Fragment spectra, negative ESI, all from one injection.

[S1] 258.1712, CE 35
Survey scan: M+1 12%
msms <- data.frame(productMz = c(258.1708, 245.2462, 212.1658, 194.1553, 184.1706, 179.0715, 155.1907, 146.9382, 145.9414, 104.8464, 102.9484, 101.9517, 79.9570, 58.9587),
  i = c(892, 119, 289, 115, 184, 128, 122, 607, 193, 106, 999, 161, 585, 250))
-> Reads as inorganic or metal-containing ion. RT 8.7 min.

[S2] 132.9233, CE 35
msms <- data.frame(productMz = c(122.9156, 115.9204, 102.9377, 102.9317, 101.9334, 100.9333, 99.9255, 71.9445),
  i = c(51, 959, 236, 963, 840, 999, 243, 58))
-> Reads as inorganic or metal-containing ion. RT 8.8 min.

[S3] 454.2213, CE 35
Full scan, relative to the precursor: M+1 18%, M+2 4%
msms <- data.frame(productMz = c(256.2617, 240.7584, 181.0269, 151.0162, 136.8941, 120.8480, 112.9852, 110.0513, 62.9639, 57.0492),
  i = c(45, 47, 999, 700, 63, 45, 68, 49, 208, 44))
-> Candidate ion formulas, none certain: C19H37NO9P-, score 0.89. If right, neutral C19H38NO9P, [M-H]-. Assuming C19H37NO9P-: assigned ions: 181.0269 C5H10O5P-, 151.0162 C4H8O4P-. RT 8.8 min.

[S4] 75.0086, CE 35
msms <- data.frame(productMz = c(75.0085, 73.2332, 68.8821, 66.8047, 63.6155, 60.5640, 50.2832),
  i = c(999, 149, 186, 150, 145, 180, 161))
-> Composition C2H3O3-; not identified further. Possibly formed in the source. RT 8.8 min.

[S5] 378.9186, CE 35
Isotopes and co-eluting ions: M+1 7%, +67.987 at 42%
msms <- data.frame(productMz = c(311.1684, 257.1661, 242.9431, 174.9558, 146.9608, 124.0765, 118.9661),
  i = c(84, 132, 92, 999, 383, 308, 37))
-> Reads as inorganic or metal-containing ion. RT 8.8 min.

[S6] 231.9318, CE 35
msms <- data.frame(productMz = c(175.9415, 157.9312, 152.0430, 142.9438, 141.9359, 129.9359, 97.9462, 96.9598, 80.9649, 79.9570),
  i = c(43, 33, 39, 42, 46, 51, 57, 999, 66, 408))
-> Reads as inorganic or metal-containing ion. The spectrum may be mixed. RT 8.8 min.

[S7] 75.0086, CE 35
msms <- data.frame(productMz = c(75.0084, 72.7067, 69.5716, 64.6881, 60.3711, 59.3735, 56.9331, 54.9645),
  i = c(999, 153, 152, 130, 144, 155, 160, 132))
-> Composition C2H3O3-; not identified further. Possibly formed in the source. Much of the strong signal is not assigned to this ion. RT 8.9 min.

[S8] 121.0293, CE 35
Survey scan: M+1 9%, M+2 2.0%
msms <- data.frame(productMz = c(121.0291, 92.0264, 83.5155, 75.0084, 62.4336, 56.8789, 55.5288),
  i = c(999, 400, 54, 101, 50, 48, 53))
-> [M-H]- of C7H6O2; a weak lead is 3-Hydroxybenzaldehyde, O=Cc1cccc(O)c1 or something close to it. RT 8.9 min.
Peak assignments: 121.0291: C7H5O2- precursor; 92.0264: C6H4O-•
Chance of each structure for C7H6O2 [M-H]-: 3-Hydroxybenzaldehyde, O=Cc1cccc(O)c1 (15%); 4-hydroxybenzaldehyde, O=Cc1ccc(O)cc1 (15%); 3-(hydroxymethylidene)cyclopenta-1,4-diene-1-carbaldehyde, O=CC1=CC(=CO)C=C1 (3%); not listed (67%)

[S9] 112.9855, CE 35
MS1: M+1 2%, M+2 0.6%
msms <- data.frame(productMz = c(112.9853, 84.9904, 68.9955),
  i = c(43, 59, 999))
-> [M-H]- of C2HF3O2, probably Trifluoroacetic acid, O=C(O)C(F)(F)F. RT 8.9 min.
Peak assignments: 112.9853: C2F3O2- precursor; 84.9904: CF3O-; 68.9955: CF3-
Chance of each structure for C2HF3O2 [M-H]-: Trifluoroacetic acid, O=C(O)C(F)(F)F (81%); not listed (19%)

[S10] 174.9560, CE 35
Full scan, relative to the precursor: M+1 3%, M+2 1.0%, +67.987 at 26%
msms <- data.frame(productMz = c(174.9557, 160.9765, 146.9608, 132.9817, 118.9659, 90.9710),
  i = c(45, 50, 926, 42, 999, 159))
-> Reads as calcium adduct ion (CaC3H3O6-). RT 8.9 min.

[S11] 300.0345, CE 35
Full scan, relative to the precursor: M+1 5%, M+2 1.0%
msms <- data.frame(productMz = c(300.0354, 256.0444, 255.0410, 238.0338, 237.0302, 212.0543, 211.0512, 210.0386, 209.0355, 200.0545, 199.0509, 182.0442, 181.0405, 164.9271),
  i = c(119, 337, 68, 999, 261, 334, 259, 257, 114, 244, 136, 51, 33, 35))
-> Composition C14H7N2O6-; not identified further. What was isolated is the M+1 isotope of that ion. RT 8.9 min.

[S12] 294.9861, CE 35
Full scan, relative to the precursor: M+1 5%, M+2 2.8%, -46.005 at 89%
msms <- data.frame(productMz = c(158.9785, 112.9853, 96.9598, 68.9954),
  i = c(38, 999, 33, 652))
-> Reads as inorganic or metal-containing ion. RT 8.9 min.

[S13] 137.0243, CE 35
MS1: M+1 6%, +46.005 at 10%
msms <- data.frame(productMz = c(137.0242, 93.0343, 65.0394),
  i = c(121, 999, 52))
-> C7H5O3-; most likely C7H6O3 as [M-H]-. No structure assigned. RT 8.9 min.
Peak assignments: 137.0242: C7H5O3- precursor; 93.0343: C6H5O-; 65.0394: C5H5-
Chance of each structure for C7H6O3 [M-H]-: Salicylic acid, O=C(O)c1ccccc1O (36%); 4-Hydroxybenzoic acid, O=C(O)c1ccc(O)cc1 (9%); 3-hydroxybenzoic acid, O=C(O)c1cccc(O)c1 (6%); not listed (49%)

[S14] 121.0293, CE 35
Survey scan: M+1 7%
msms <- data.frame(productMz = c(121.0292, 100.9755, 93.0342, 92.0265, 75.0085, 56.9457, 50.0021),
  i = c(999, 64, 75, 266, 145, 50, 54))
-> Tentatively 4-hydroxybenzaldehyde, O=Cc1ccc(O)cc1 (C7H6O2, [M-H]-). This scan alone may not settle the call. RT 9.0 min.
Peak assignments: 121.0292: C7H5O2- precursor; 93.0342: C6H5O-; 92.0265: C6H4O-•
Chance of each structure for C7H6O2 [M-H]-: 4-hydroxybenzaldehyde, O=Cc1ccc(O)cc1 (61%); 3-Hydroxybenzaldehyde, O=Cc1cccc(O)c1 (17%); not listed (22%)

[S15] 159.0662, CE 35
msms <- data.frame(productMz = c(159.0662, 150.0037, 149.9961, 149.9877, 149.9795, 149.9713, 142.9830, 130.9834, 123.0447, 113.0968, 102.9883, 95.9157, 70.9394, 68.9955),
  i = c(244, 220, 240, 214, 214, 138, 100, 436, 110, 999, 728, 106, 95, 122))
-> Ion formula probably C7H11O4-. This scan alone may not settle the call. Much of the strong signal is not assigned to this ion. The spectrum may be mixed. RT 9.0 min.

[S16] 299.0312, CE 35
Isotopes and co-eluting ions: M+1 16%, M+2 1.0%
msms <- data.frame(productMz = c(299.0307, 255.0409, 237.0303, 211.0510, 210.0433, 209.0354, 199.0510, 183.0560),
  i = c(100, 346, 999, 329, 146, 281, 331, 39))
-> Tentatively Cinnabarinic acid, Nc1c(C(=O)O)c2nc3c(C(=O)O)cccc3oc-2cc1=O (C14H8N2O6, [M-H]-). Likely class: Diazanaphthalenes. RT 9.0 min.
Peak assignments: 299.0307: C14H7N2O6- precursor; 255.0409: C13H7N2O4-; 211.0510: C12H7N2O2-; 199.0510: C11H7N2O2-
Chance of each structure for C14H8N2O6 [M-H]-: Cinnabarinic acid, Nc1c(C(=O)O)c2nc3c(C(=O)O)cccc3oc-2cc1=O (51%); not listed (49%)

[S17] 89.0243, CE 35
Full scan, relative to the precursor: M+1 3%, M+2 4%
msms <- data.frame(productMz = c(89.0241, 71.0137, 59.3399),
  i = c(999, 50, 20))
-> Tentatively Lactic acid, CC(O)C(=O)O (C3H6O3, [M-H]-). This scan alone may not settle the call. RT 9.0 min.
Peak assignments: 89.0241: C3H5O3- precursor; 71.0137: C3H3O2-
Chance of each structure for C3H6O3 [M-H]-: Lactic acid, CC(O)C(=O)O (67%); Dihydroxyacetone, O=C(CO)CO (7%); not listed (26%)

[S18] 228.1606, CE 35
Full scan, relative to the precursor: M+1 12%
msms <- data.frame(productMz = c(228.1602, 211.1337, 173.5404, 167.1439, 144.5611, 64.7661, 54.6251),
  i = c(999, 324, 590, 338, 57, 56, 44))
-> C12H22NO3-; most likely C12H23NO3 as [M-H]-. No structure assigned. RT 9.0 min.
Peak assignments: 228.1602: C12H22NO3- precursor; 211.1337: C12H19O3-; 167.1439: C11H19O-
Chance of each structure for C12H23NO3 [M-H]-: 12-amino-12-oxododecanoic acid, NC(=O)CCCCCCCCCCC(=O)O (in silico) (12%); not listed (88%)

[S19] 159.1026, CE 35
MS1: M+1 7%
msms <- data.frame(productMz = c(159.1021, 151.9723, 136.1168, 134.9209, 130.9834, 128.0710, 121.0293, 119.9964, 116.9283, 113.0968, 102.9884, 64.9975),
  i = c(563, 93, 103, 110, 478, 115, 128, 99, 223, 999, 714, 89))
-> Ion formula probably C8H15O3-. Much of the strong signal is not assigned to this ion. RT 9.0 min.

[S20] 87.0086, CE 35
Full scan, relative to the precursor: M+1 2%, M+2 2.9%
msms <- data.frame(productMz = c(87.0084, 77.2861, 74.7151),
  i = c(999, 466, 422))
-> Composition C3H3O3-; not identified further. Possibly formed in the source. RT 9.0 min.

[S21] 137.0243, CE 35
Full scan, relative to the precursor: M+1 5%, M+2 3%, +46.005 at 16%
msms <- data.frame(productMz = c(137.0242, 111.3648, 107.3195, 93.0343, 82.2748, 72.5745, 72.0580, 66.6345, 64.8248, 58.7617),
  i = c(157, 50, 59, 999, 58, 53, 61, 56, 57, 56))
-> C7H5O3-; most likely C7H6O3 as [M-H]-. No structure assigned. This scan alone may not settle the call. RT 9.0 min.
Peak assignments: 137.0242: C7H5O3- precursor; 93.0343: C6H5O-
Chance of each structure for C7H6O3 [M-H]-: Salicylic acid, O=C(O)c1ccccc1O (43%); 4-Hydroxybenzoic acid, O=C(O)c1ccc(O)cc1 (9%); 3-hydroxybenzoic acid, O=C(O)c1cccc(O)c1 (5%); not listed (43%)

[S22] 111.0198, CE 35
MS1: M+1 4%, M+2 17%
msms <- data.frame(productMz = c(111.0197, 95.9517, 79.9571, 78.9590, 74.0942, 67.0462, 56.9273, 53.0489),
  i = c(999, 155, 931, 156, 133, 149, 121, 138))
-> Reads as inorganic or metal-containing ion. RT 9.0 min.

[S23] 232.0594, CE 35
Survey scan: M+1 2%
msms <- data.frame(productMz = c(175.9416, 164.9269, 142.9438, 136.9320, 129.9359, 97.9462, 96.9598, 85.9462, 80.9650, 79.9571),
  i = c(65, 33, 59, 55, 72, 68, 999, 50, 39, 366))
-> Reads as inorganic or metal-containing ion. RT 9.0 min.

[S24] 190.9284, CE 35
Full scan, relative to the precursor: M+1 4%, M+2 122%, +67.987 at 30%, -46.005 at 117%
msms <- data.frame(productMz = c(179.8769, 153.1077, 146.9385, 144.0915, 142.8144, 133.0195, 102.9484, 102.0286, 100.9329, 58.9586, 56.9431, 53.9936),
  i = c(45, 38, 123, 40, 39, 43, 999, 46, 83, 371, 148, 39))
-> Reads as inorganic or metal-containing ion. RT 9.0 min.

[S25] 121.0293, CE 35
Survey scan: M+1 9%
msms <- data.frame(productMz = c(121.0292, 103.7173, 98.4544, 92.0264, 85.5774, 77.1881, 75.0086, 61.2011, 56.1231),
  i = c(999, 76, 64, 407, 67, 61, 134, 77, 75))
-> [M-H]- of C7H6O2; a weak lead is 4-hydroxybenzaldehyde, O=Cc1ccc(O)cc1 or something close to it. RT 9.0 min.

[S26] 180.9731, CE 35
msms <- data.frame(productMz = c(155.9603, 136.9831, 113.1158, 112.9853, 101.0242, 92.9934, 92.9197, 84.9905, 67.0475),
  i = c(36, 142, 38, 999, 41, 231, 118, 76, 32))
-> [M-H+HCOONa]- of C2HF3O2, probably Trifluoroacetic acid, O=C(O)C(F)(F)F. Another ion of the same compound would help confirm this. The spectrum may be mixed. RT 9.1 min.
Peak assignments: 136.9831: C2HF3NaO2-; 112.9853: C2F3O2-; 84.9905: CF3O-

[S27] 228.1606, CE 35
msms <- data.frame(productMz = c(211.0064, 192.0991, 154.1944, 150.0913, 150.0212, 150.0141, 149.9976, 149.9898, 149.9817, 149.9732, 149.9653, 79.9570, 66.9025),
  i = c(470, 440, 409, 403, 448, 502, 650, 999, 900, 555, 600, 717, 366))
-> Ion formula probably C12H22NO3-. This scan alone may not settle the call. Much of the strong signal is not assigned to this ion. RT 9.1 min.

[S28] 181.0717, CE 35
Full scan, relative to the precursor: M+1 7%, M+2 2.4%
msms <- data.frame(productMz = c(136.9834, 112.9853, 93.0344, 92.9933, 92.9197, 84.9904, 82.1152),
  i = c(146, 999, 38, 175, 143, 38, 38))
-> Ion formula probably C6H13O6-. Much of the strong signal is not assigned to this ion. RT 9.1 min.

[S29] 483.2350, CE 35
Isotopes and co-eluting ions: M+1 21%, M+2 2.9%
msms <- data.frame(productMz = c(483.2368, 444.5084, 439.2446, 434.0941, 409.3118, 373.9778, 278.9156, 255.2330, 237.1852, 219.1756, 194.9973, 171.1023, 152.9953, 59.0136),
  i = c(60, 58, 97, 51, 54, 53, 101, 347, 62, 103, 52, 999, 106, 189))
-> Candidate ion formulas, none certain: C23H35N2O9-, score 0.62. If right, neutral C23H36N2O9, [M-H]-. Assuming C23H35N2O9-: main product ions: 439.2446 C22H35N2O7-, 255.2330 C16H31O2-, 237.1852 C15H25O2-, 219.1756 C15H23O-, 171.1023 C9H15O3-, 59.0136 C2H3O2-. RT 9.1 min.

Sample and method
Sample origin: Homo sapiens
Mass spectrometer: Thermo Fusion Tribrid Orbitrap
Material: colon biopsy
Treatment: before FMT-AID
Clinical group: ulcerative colitis
Sample: sample source: Biopsy; factor: Pre-FMT; chromatography: Reversed phase; ACQUITY UPLC CSH C18 (100 x 1 mm, 1.7 um)
Dataset: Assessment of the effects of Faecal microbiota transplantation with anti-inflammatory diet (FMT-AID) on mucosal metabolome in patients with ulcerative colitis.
